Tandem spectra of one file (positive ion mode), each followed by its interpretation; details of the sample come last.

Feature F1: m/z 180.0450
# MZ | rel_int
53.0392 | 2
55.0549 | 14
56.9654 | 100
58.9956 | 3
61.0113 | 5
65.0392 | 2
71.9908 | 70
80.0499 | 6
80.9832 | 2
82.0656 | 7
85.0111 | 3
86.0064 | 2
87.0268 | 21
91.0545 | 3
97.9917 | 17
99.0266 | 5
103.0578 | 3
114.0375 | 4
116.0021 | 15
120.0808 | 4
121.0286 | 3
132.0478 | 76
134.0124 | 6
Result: Likely calcium adduct ion: CaC6H10N3O+. This scan alone may not settle the call. tR 351 s.

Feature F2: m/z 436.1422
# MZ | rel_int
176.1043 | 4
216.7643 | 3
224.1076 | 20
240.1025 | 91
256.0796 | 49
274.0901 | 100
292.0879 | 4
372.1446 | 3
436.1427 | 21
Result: Neutral losses: C6H10O5 to 274.0901, C6H12O6 to 256.0796. C16H31NNaO7S2+; most likely C16H31NO7S2 as [M+Na]+. No structure assigned. Another ion of the same compound would help confirm this. tR 351 s.

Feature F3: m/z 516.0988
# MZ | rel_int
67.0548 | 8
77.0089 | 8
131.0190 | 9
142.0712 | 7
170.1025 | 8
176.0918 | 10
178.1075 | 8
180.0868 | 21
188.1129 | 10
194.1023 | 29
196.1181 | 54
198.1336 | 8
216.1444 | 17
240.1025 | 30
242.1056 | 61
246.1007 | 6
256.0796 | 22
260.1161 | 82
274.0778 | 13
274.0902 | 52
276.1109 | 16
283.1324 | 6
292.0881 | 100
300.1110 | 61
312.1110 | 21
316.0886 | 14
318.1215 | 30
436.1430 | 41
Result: Neutral losses: SO3 to 436.1430. The ion is C16H31NNaO10S3+. Another ion of the same compound would help confirm this. tR 351 s.

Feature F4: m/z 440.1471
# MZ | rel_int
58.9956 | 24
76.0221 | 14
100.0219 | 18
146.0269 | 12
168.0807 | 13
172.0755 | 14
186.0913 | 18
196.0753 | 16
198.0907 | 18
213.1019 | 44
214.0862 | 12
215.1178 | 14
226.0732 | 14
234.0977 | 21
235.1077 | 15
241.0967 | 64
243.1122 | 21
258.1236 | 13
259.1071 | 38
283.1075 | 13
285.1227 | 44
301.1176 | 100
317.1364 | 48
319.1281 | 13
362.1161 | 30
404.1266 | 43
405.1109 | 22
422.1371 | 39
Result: Assigned ions: 422.1371 C19H24N3O6S+, 404.1266 C19H22N3O5S+, 317.1364 C13H21N2O7+, 285.1227 C16H17N2O3+, 241.0967 C14H13N2O2+, 213.1019 C13H13N2O+. C19H26N3O7S+; most likely C19H25N3O7S as [M+H]+. No structure assigned. tR 352 s.

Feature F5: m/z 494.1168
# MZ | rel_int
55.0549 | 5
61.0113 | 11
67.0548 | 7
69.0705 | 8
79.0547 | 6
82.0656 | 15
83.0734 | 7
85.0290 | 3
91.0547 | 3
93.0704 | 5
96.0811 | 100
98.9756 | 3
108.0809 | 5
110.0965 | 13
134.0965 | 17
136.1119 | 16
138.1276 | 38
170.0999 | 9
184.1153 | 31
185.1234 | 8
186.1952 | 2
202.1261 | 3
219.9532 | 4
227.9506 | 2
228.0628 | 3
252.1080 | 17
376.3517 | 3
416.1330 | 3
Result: Main product ions: 184.1153 C10H18NS+, 138.1276 C9H16N+, 96.0811 C6H10N+. [M+H]+ of C16H31NO10S3; best candidate, uncertain: (Methylsulfinyl)octyl glucosinolate, C[S+]([O-])CCCCCCCCC(=NOS(=O)(=O)O)SC1OC(CO)C(O)C(O)C1O. tR 352 s.
Chance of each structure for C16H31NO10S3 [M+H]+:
(Methylsulfinyl)octyl glucosinolate, C[S+]([O-])CCCCCCCCC(=NOS(=O)(=O)O)SC1OC(CO)C(O)C(O)C1O (54%)
other (46%)

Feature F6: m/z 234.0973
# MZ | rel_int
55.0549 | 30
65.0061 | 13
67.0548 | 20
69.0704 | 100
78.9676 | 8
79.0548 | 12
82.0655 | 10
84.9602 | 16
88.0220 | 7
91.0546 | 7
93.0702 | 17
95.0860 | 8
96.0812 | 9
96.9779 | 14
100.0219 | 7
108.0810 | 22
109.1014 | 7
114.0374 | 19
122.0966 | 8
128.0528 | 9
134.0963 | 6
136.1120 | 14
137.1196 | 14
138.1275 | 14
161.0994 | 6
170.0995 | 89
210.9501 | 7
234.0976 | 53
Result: Peaks explained: 170.0995 C9H16NS+, 114.0374 C5H8NS+, 108.0810 C7H10N+, 69.0704 C5H9+, 67.0548 C5H7+, 55.0549 C4H7+. Likely 1-isothiocyanato-8-methanesulfinyloctane, C[S+]([O-])CCCCCCCCN=C=S or a close isomer (C10H19NOS2, [M+H]+). tR 352 s.
Chance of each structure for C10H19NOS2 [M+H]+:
1-isothiocyanato-8-methanesulfinyloctane, C[S+]([O-])CCCCCCCCN=C=S (39%)
other (61%)

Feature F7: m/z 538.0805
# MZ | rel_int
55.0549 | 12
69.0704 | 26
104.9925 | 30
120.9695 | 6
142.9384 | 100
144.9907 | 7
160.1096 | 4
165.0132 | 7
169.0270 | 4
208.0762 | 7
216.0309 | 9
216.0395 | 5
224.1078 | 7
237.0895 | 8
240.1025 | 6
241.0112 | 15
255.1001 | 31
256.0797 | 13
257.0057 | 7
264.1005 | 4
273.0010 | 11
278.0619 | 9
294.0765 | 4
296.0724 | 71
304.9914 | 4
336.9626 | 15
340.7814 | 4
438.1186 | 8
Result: Low-mass fragments fit 69.0704 C5H9+, 55.0549 C4H7+. tR 352 s.

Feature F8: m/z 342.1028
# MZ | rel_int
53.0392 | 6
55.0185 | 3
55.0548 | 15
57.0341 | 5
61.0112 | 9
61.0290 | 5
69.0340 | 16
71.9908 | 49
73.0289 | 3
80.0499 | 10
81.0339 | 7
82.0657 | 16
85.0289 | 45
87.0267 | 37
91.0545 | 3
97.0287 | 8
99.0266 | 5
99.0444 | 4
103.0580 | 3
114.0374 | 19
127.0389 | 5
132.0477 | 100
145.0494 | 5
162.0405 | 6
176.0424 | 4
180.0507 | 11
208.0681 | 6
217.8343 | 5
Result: Neutral losses: C6H10O5 to 180.0507. [M+H]+ of C12H23NO6S2; best candidate, uncertain: 4-(methylthio)butyldesulfoglucosinolate, CSCCCCC(=NO)SC1OC(CO)C(O)C(O)C1O. Class: Organooxygen compounds. tR 353 s.
Chance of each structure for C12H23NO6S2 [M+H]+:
4-(methylthio)butyldesulfoglucosinolate, CSCCCCC(=NO)SC1OC(CO)C(O)C(O)C1O (64%)
other (36%)

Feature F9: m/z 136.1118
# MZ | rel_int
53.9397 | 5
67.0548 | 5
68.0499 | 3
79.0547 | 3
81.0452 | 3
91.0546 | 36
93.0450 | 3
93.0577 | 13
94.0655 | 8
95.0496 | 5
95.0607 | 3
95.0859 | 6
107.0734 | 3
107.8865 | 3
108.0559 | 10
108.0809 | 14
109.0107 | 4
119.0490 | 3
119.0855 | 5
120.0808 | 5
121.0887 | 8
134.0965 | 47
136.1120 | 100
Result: Neutral losses: NH3 to 119.0855, C2H4 to 108.0809, C3H6 to 94.0655, C2H7N to 91.0546. The ion is C9H14N+. tR 354 s.

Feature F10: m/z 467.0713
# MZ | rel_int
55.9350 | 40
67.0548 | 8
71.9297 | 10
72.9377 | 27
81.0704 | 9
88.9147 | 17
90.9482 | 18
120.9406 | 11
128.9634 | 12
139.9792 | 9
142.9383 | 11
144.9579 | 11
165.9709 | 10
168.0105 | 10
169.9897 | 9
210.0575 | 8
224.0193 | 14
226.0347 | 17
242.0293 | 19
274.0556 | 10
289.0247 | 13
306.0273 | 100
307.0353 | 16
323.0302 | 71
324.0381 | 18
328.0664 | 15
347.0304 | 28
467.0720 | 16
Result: Likely iron adduct ion: FeC16H24N2O9Na+. tR 354 s.

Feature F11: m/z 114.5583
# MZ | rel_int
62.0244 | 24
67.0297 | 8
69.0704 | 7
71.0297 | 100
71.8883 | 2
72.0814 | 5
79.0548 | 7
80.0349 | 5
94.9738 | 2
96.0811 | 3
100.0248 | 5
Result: Unknown. tR 356 s.

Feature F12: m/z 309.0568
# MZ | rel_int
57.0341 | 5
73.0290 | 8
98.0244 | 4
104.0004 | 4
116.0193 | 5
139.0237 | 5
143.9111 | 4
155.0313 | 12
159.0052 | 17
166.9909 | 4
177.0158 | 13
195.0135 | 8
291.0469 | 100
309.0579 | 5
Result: Neutral losses: H2O to 291.0469, C5H8O4 to 177.0158. Fragment formulas: 291.0469 C12H12NaO7+, 159.0052 C7H4NaO3+. Tentatively 2,3-dihydroxybenzoic acid, O=C(O)c1cccc(OC2OCC(O)C(O)C2O)c1O or a related isomer (C12H14O8, [M+Na]+). tR 356 s.
Chance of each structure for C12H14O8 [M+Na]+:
2,3-dihydroxybenzoic acid, O=C(O)c1cccc(OC2OCC(O)C(O)C2O)c1O (8%)
O=C(O)c1c(O)cccc1OC1OCC(O)C(O)C1O (in silico) (5%)
O=C(O)c1ccc(OC2OCC(O)C(O)C2O)cc1O (in silico) (4%)
other (83%)

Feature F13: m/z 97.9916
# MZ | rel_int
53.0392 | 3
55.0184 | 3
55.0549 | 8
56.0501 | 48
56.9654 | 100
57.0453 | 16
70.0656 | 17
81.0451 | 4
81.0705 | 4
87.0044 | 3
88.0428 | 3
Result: Unknown. tR 358 s.

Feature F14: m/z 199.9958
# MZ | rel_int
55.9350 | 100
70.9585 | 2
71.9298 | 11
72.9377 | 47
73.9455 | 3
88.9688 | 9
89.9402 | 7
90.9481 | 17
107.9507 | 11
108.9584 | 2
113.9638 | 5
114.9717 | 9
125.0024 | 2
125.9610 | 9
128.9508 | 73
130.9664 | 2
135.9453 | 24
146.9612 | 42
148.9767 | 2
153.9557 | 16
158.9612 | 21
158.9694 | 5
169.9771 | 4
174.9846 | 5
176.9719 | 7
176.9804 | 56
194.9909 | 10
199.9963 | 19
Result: Best ion formula, uncertain: C6H11KNS2+. Another ion of the same compound would help confirm this. Some main peaks are unassigned, so the spectrum may be mixed. tR 359 s.

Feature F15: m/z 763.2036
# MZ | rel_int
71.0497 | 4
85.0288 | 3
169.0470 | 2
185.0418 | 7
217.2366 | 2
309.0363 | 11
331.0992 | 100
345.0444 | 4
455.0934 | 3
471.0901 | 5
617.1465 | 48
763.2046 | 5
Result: Peaks explained: 617.1465 C27H30NaO15+, 471.0901 C21H20NaO11+, 309.0363 C15H10NaO6+, 185.0418 C6H10NaO5+. The ion is C33H40NaO19+. tR 361 s.

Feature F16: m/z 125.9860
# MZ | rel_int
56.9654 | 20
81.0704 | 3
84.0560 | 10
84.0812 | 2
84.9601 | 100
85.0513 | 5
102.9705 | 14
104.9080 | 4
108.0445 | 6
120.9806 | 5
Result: Likely calcium adduct ion: CaC3H4NO2+. tR 361 s.

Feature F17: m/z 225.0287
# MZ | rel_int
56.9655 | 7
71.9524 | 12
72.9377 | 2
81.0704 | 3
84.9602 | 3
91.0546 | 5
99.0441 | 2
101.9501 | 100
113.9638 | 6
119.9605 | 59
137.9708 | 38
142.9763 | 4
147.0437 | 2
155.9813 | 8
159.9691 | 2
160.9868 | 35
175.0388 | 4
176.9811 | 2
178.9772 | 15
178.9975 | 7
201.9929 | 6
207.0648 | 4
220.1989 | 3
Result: Reads as inorganic or metal-containing ion. tR 364 s.

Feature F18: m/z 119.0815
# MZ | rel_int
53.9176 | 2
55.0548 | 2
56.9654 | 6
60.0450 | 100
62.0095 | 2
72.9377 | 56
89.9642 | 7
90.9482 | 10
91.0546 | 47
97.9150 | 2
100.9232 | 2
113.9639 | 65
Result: Best ion formula, uncertain: C4H11N2O2+. Some main peaks are unassigned, so the spectrum may be mixed. tR 364 s.

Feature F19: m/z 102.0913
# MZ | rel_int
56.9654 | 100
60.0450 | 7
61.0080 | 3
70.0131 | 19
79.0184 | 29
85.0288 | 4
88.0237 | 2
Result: Best ion formula, uncertain: C5H12NO+. This spectrum alone may not be enough to confirm it. Some main peaks are unassigned, so the spectrum may be mixed. tR 365 s.

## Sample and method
Organism or sample type: Arabidopsis thaliana
MS platform: Q Exactive
Treatment: wounding
Extract: methanol-water (1:1)
Genotype: wild type (Col)
Setting: far-red enriched light
Material: leaves
Method: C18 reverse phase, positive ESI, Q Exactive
Time: 1 h after wounding
Title: Athaliana WT mutant 0-6h positive mode
